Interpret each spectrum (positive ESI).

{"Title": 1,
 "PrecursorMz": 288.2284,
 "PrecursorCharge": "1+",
 "peak_list": [[256.202, 54, "C13H26N3O2+"], [239.176, 19, "C13H23N2O2+"], [227.176, 9, "C12H23N2O2+"], [221.166, 2], [220.160, 3], [209.165, 3], [143.118, 16, "C7H15N2O+"], [131.118, 12, "C6H15N2O+"], [129.139, 3], [128.071, 6, "C6H10NO2+"], [126.092, 21, "C7H12NO+"], [114.092, 16, "C6H12NO+"], [112.112, 100, "C7H14N+"], [100.113, 20, "C6H14N+"], [100.076, 3], [98.097, 24, "C6H12N+"], [96.082, 3], [58.066, 7, "C3H8N+"]]}
-> Tentative composition C14H30N3O3+. Retention time: 1.2 min.

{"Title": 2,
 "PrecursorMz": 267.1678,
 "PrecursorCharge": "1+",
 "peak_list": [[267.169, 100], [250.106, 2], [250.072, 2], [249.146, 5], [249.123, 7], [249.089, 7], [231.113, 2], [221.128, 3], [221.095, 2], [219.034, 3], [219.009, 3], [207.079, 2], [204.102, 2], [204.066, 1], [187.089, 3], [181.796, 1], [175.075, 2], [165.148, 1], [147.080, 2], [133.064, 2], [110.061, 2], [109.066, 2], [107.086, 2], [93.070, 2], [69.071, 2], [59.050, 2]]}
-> The ion is C12H24N2NaO3+. Another ion of the same compound would help confirm this. Retention time: 1.2 min.

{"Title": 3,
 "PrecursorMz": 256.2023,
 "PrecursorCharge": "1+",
 "peak_list": [[256.201, 18, "precursor"], [250.910, 7], [239.175, 14], [238.144, 18], [238.120, 4], [238.072, 3], [232.900, 5], [227.175, 5, "C12H23N2O2+"], [221.165, 3], [210.149, 4, "C12H20NO2+"], [210.077, 4], [209.957, 5], [196.134, 6, "C11H18NO2+"], [192.066, 3], [182.117, 3], [158.082, 6], [154.087, 4], [150.091, 3], [143.118, 13, "C7H15N2O+"], [131.118, 11, "C6H15N2O+"], [128.071, 5, "C6H10NO2+"], [126.092, 27, "C7H12NO+"], [114.092, 27, "C6H12NO+"], [112.113, 100, "C7H14N+"], [111.080, 4], [111.045, 3], [100.113, 8, "C6H14N+"], [100.076, 7, "C5H10NO+"], [98.097, 37, "C6H12N+"], [98.060, 3], [97.065, 3], [96.081, 4, "C6H10N+"], [95.049, 3], [82.066, 3], [68.050, 3], [58.066, 11, "C3H8N+"]]}
-> Tentative composition C13H26N3O2+. Retention time: 1.2 min.

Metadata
Source given for the study: environmental samples
Mass spectrometer: Q Exactive HF
Preparation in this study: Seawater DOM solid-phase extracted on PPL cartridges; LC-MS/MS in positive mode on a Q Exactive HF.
Method: LC-MS/MS positive mode, Q Exactive HF
Setting: incubation experiment E1
Extract: PPL solid-phase extraction
Material: seawater dissolved organic matter
Data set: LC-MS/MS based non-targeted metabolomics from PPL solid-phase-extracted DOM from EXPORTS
